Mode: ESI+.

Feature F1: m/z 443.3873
443.3873  100.00 precursor
303.2670  5.32 C21H35O+
244.1734  4.83
243.1743  11.46 C17H23O+
163.1461  6.59 C12H19+
149.0956  6.87 C10H13O+
135.1169  4.88 C10H15+
121.1014  6.82 C9H13+
121.0648  4.75 C8H9O+
Annotation: Tentative composition C30H51O2+. Estimated probability 0.78. Retention 11.4 min.
Chance of each structure for C30H50O2 [M+H]+: CC(C)=CCCC1(C)OC1CCC(C)=CCCC=C(C)CCC=C(C)CCC1OC1(C)C 16%; Betulin, C=C(C)C1CCC2(CO)CCC3(C)C(CCC4C5(C)CCC(O)C(C)(C)C5CCC43C)C12 7%; diepoxysqualene, CC(=CCCC=C(C)CCC=C(C)CCC1OC1(C)C)CCC=C(C)CCC1OC1(C)C 7%; alpha-Onocerin, C=C1CCC2C(C)(C)C(O)CCC2(C)C1CCC1C(=C)CCC2C(C)(C)C(O)CCC12C 4%; not listed 66%

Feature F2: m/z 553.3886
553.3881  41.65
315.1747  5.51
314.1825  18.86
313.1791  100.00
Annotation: Ion C30H58NaO5S+, likely [M+Na]+ of C30H58O5S; structure open. Estimated probability 0.71. Retention 12.4 min.
Chance of each structure for C30H58O5S [M+Na]+: Didodecyl 3,3'-sulphinylbispropionate, CCCCCCCCCCCCOC(=O)CC[S+]([O-])CCC(=O)OCCCCCCCCCCCC 37%; not listed 63%

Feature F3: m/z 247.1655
189.1133  8.28 C10H13N4+
165.1127  11.51 C8H13N4+
149.0882  5.44
148.0854  41.80 C8H10N3+
125.0904  4.16
124.0868  100.00 C6H10N3+
107.0619  13.83 C6H7N2+
Annotation: Tentative composition C12H19N6+. Estimated probability 0.74. Retention 14.2 min.

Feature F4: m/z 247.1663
165.1127  11.25 C8H13N4+
148.0867  30.30 C8H10N3+
125.0907  7.32
124.0873  100.00 C6H10N3+
107.0604  8.18 C6H7N2+
Annotation: Tentative composition C12H19N6+. Estimated probability 0.74. Retention 14.2 min.

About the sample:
Organism listed for the study: Homo sapiens
Acquired on: maXis
Data set: Mattress Dust
Tags: asthma
